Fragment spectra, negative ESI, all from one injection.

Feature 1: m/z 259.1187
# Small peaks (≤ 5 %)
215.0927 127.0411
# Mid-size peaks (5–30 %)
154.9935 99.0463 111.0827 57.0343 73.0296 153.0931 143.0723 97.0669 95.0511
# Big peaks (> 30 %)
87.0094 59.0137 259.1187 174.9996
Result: Tentative composition C12H19O6-. (p = 0.82). RT 14.3 min. CE 30.
Assigned peaks: 259.1187: precursor; 215.0927: C10H15O5- loss of C2H4O; 153.0931: C9H13O2-; 143.0723: C7H11O3-; 127.0411: C6H7O3-; 97.0669: C6H9O-; 95.0511: C6H7O-; 87.0094: C3H3O3-; 73.0296: C3H5O2-; 59.0137: C2H3O2-; 57.0343: C3H5O-

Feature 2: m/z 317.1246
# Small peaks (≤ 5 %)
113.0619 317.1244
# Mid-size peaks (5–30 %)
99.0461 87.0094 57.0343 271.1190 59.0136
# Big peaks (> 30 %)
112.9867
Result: Tentative composition C14H21O8-. This spectrum alone may not be enough to confirm it. RT 14.3 min. CE 30.

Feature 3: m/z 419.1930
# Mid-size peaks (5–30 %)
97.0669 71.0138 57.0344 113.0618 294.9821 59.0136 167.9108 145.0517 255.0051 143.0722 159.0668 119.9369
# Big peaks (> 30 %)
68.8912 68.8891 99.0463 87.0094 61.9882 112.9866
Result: Tentative composition C19H31O10-. This spectrum alone may not be enough to confirm it. Much of the strong signal is not assigned to this ion. RT 14.3 min. CE 30.

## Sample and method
Source: Homo sapiens
Mass spectrometer: Thermo Q Exactive Orbitrap
Run details: strain: MiaPaCa-2; extract: methanol/MTBE/water lipid extraction (upper MTBE phase); material: pancreatic cancer cells; chromatography: Reversed phase; Cadenza CD-C18 HPLC column (3.0 μm) 2.0 mm i.d. x 150 mm length (Imtakt, CD025)
Data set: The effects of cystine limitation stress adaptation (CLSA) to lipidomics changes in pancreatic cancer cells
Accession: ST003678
